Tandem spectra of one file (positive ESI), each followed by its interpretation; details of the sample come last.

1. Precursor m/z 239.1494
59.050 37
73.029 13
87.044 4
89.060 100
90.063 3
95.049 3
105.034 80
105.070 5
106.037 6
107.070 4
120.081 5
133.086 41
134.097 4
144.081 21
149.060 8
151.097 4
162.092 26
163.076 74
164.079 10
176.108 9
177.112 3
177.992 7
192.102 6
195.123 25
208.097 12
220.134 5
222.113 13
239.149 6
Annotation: [M+H]+ of C10H22O6; a weak lead is pentaethylene glycol, OCCOCCOCCOCCOCCO or something close to it. Confidence 0.61. RT 53 s.
Candidates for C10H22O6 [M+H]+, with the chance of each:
- pentaethylene glycol, OCCOCCOCCOCCOCCO 26%
- not listed 74%
Peaks:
- 239.149 C10H23O6+ (precursor)
- 195.123 C8H19O5+
- 151.097 C6H15O4+
- 133.086 C6H13O3+
- 107.070 C4H11O3+
- 105.070 C8H9+
- 105.034 C7H5O+
- 89.060 C4H9O2+
- 73.029 C3H5O2+
- 59.050 C3H7O+

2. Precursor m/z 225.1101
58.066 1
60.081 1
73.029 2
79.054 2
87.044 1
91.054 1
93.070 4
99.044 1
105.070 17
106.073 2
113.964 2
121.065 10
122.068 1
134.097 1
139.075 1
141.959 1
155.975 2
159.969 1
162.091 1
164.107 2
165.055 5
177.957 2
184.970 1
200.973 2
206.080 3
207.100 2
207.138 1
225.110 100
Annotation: Likely formula C10H18O4 ([M+Na]+, ion C10H18NaO4+). Confidence 0.71. RT 50 s.
Peaks:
- 225.110 C10H18NaO4+ (precursor)
- 207.100 C10H16NaO3+
- 139.075 C8H11O2+
- 121.065 C8H9O+
- 105.070 C8H9+
- 99.044 C5H7O2+
- 93.070 C7H9+
- 87.044 C4H7O2+
- 79.054 C6H7+
- 73.029 C3H5O2+

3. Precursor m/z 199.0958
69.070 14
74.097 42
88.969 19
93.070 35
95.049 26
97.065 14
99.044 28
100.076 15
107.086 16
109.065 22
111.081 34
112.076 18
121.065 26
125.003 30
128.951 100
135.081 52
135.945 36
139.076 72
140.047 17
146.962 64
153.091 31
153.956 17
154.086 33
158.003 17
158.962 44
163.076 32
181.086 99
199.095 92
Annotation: Losses from the precursor: H2O to 181.086, 2 H2O to 163.076, C2H4O2 to 139.076, CH2O2 + H2O to 135.081. By mass alone: 107.086 C8H11+, 93.070 C7H9+, 69.070 C5H9+. RT 42 s.

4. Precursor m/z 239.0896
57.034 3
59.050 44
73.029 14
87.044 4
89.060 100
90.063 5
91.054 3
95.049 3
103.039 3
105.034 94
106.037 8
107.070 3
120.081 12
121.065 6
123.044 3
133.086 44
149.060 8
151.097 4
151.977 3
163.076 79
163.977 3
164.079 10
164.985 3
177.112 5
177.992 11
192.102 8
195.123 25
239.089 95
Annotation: By mass alone: 120.081 C8H10N+, 89.060 C4H9O2+, 73.029 C3H5O2+, 59.050 C3H7O+. Tentative formulas, best first: C6H16N4O4P+ (score 0.26, explains 76%). RT 49 s.

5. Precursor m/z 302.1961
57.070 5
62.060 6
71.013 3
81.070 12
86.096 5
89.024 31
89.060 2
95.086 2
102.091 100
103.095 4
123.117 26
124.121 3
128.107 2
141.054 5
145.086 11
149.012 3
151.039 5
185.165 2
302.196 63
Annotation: [M+H]+ of C15H27NO5; best candidate, uncertain: CC1(C)CC(OC(=O)CCC(=O)O)CC(C)(C)N1CCO. Confidence 0.61. RT 48 s.
Candidates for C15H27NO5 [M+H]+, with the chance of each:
- CC1(C)CC(OC(=O)CCC(=O)O)CC(C)(C)N1CCO 61%
- CC1(C)CC(O)CC(C)(C)N1CCOC(=O)CCC(=O)O 5%
- CCON1C(C)(C)CC(OC(=O)CCC(=O)O)CC1(C)C 4%
- CC(O)N1C(C)(C)CC(OC(=O)CCC(=O)O)CC1(C)C 3%
- not listed 27%
Peaks:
- 302.196 C15H28NO5+ (precursor)
- 151.039 C8H7O3+
- 145.086 C7H13O3+
- 141.054 C7H9O3+
- 123.117 C9H15+
- 102.091 C5H12NO+
- 89.024 C3H5O3+
- 86.096 C5H12N+
- 81.070 C6H9+
- 62.060 C2H8NO+
- 57.070 C4H9+

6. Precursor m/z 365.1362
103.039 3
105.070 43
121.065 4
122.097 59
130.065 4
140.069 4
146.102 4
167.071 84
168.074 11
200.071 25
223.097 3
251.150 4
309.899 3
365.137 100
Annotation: [M+Na]+ of C20H22O5; a weak lead is Di(propylene glycol) dibenzoate, CC(COCC(C)OC(=O)c1ccccc1)OC(=O)c1ccccc1 or something close to it. Class: Benzene and substituted derivatives. Another ion of the same compound would help confirm this. Confidence 0.55. RT 46 s.
Peaks:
- 365.137 C20H22NaO5+ (precursor)
- 167.071 C9H11O3+
- 121.065 C8H9O+
- 105.070 C8H9+

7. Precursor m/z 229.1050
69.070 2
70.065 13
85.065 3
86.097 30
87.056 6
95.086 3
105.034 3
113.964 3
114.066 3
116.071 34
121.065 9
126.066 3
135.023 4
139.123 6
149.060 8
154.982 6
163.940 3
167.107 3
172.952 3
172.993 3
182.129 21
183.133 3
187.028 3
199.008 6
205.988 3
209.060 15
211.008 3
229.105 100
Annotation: By mass alone: 126.066 C5H8N3O+, 87.056 C3H7N2O+, 86.097 C5H12N+, 70.065 C4H8N+, 69.070 C5H9+. RT 48 s.

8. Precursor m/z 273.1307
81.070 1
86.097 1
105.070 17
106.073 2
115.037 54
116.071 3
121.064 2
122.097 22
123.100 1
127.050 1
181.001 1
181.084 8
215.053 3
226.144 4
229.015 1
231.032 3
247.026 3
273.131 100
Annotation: Likely formula C11H22O6 ([M+Na]+, ion C11H22NaO6+). A better scan would help confirm this. Confidence 0.78. RT 47 s.
Peaks:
- 273.131 C11H22NaO6+ (precursor)
- 215.053 C7H12NaO6+
- 181.084 C8H14NaO3+
- 115.037 C3H8NaO3+
- 105.070 C8H9+

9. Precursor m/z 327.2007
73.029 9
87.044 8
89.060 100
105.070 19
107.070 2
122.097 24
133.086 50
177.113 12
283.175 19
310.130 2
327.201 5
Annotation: [M+H]+ of C14H30O8; best candidate, uncertain: heptaethylene glycol, OCCOCCOCCOCCOCCOCCOCCO. Class: Organooxygen compounds. Confidence 0.57. RT 47 s.
Candidates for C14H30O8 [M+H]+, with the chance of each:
- heptaethylene glycol, OCCOCCOCCOCCOCCOCCOCCO 57%
- not listed 43%
Peaks:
- 327.201 C14H31O8+ (precursor)
- 283.175 C12H27O7+
- 177.113 C8H17O4+
- 133.086 C6H13O3+
- 105.070 C8H9+
- 89.060 C4H9O2+
- 87.044 C4H7O2+
- 73.029 C3H5O2+

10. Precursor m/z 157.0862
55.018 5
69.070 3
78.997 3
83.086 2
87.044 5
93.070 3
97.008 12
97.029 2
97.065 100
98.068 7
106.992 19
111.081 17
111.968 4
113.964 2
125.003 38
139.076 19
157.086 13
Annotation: Likely formula C8H12O3 ([M+H]+, ion C8H13O3+). Confidence 0.86. RT 52 s.
Candidates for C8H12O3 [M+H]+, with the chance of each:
- 6-(2-oxopropyl)oxan-2-one, CC(=O)CC1CCCC(=O)O1 14%
- 5-butanoyloxolan-2-one, CCCC(=O)C1CCC(=O)O1 8%
- 3-(3-oxobutyl)oxolan-2-one, CC(=O)CCC1CCOC1=O 4%
- not listed 74%
Peaks:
- 157.086 C8H13O3+ (precursor)
- 139.076 C8H11O2+
- 111.081 C7H11O+
- 97.065 C6H9O+
- 87.044 C4H7O2+
- 55.018 C3H3O+

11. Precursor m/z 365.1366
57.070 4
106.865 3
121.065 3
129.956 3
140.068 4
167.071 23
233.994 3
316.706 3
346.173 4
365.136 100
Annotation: Best ion formula, uncertain: C20H22NaO5+. A better scan would help confirm this. Confidence 0.69. RT 56 s.
Peaks:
- 365.136 C20H22NaO5+ (precursor)
- 167.071 C9H11O3+
- 121.065 C8H9O+
- 57.070 C4H9+

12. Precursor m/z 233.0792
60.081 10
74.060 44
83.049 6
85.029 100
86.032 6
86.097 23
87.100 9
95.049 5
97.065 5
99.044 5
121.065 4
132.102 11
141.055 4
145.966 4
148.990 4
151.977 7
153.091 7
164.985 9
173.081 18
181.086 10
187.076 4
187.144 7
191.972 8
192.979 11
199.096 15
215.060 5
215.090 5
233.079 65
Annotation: By mass alone: 86.097 C5H12N+, 85.029 C4H5O2+, 83.049 C5H7O+, 74.060 C3H8NO+, 60.081 C3H10N+. RT 46 s.

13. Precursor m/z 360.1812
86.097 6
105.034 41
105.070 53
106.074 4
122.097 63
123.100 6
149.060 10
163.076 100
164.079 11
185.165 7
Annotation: Best ion formula, uncertain: C20H26NO5+. Class: Benzene and substituted derivatives. Confidence 0.90. RT 46 s.
Peaks:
- 163.076 C10H11O2+
- 149.060 C9H9O2+
- 105.070 C8H9+
- 105.034 C7H5O+

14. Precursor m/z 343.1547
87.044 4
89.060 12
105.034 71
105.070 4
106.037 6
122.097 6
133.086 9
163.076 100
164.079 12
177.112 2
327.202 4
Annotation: [M+H]+ of C20H22O5; best candidate, uncertain: Di(propylene glycol) dibenzoate, CC(COCC(C)OC(=O)c1ccccc1)OC(=O)c1ccccc1. Class: Benzene and substituted derivatives. Confidence 0.60. RT 47 s.
Candidates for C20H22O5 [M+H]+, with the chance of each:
- Di(propylene glycol) dibenzoate, CC(COCC(C)OC(=O)c1ccccc1)OC(=O)c1ccccc1 60%
- 2-(2-benzoyloxypropoxy)propyl benzoate, CC(COC(=O)c1ccccc1)OCC(C)OC(=O)c1ccccc1 11%
- 3-(3-benzoyloxypropoxy)propyl benzoate, O=C(OCCCOCCCOC(=O)c1ccccc1)c1ccccc1 10%
- 2-(1-benzoyloxypropan-2-yloxy)propyl benzoate, CC(COC(=O)c1ccccc1)OC(C)COC(=O)c1ccccc1 9%
- not listed 10%
Peaks:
- 163.076 C10H11O2+
- 105.034 C7H5O+

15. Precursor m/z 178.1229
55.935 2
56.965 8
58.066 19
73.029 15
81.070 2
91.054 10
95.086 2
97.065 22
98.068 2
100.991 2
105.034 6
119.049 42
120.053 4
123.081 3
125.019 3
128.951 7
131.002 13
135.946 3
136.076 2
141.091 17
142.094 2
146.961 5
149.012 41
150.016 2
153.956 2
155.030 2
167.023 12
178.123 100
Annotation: Composition C11H16NO+; not identified further. A better scan would help confirm this. RT 50 s.

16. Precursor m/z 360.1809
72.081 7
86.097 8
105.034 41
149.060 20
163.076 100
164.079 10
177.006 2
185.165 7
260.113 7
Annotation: [M+NH4]+ of C20H22O5; best candidate, uncertain: Di(propylene glycol) dibenzoate, CC(COCC(C)OC(=O)c1ccccc1)OC(=O)c1ccccc1. Class: Benzene and substituted derivatives. Confidence 0.61. RT 57 s.
Candidates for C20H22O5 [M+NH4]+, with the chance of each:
- Di(propylene glycol) dibenzoate, CC(COCC(C)OC(=O)c1ccccc1)OC(=O)c1ccccc1 61%
- 2-(2-benzoyloxypropoxy)propyl benzoate, CC(COC(=O)c1ccccc1)OCC(C)OC(=O)c1ccccc1 14%
- 2-(1-benzoyloxypropan-2-yloxy)propyl benzoate, CC(COC(=O)c1ccccc1)OC(C)COC(=O)c1ccccc1 6%
- 3-(3-benzoyloxypropoxy)propyl benzoate, O=C(OCCCOCCCOC(=O)c1ccccc1)c1ccccc1 4%
- not listed 15%
Peaks:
- 163.076 C10H11O2+
- 149.060 C9H9O2+
- 105.034 C7H5O+

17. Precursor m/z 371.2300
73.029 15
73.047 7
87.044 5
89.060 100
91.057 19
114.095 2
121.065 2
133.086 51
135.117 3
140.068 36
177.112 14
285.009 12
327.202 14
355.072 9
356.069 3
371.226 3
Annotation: [M+H]+ of C16H34O9; best candidate, uncertain: Octaethylene glycol, OCCOCCOCCOCCOCCOCCOCCOCCO. Class: Organooxygen compounds. Confidence 0.51. RT 56 s.
Candidates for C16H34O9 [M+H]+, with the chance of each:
- Octaethylene glycol, OCCOCCOCCOCCOCCOCCOCCOCCO 51%
- not listed 49%
Peaks:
- 371.226 C16H35O9+ (precursor)
- 327.202 C14H31O8+
- 177.112 C8H17O4+
- 133.086 C6H13O3+
- 89.060 C4H9O2+
- 87.044 C4H7O2+
- 73.029 C3H5O2+

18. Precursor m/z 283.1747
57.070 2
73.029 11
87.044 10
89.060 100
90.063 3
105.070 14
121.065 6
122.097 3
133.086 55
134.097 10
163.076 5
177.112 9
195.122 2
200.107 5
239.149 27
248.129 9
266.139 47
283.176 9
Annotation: Likely Hexaethylene glycol, OCCOCCOCCOCCOCCOCCO (C12H26O7, [M+H]+). Class: Organooxygen compounds. Confidence 0.77. RT 51 s.
Candidates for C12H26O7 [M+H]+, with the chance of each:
- Hexaethylene glycol, OCCOCCOCCOCCOCCOCCO 77%
- not listed 23%
Peaks:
- 283.176 C12H27O7+ (precursor)
- 239.149 C10H23O6+
- 177.112 C8H17O4+ from *CCOCCOCCOCCO
- 133.086 C6H13O3+ from *CCOCCOCCO
- 121.065 C8H9O+
- 105.070 C8H9+
- 89.060 C4H9O2+ from *CCOCCO
- 87.044 C4H7O2+
- 73.029 C3H5O2+

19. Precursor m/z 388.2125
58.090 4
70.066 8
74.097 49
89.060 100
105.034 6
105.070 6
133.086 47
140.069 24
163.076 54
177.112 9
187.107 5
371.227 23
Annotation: Best ion formula, uncertain: C22H30NO5+. Confidence 0.64. RT 49 s.
Peaks:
- 163.076 C10H11O2+
- 105.070 C8H9+
- 105.034 C7H5O+
- 74.097 C4H12N+
- 70.066 C4H8N+

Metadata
Organism: Homo sapiens
Mass spectrometer: Q Exactive
Study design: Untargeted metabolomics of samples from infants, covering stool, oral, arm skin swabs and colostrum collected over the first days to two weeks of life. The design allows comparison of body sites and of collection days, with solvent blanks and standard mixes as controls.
Sample metadata: method: C18 reverse phase, positive ESI, Q Exactive; material: feces; time: day 6; extract: ethanol-water (9:1)
Accession: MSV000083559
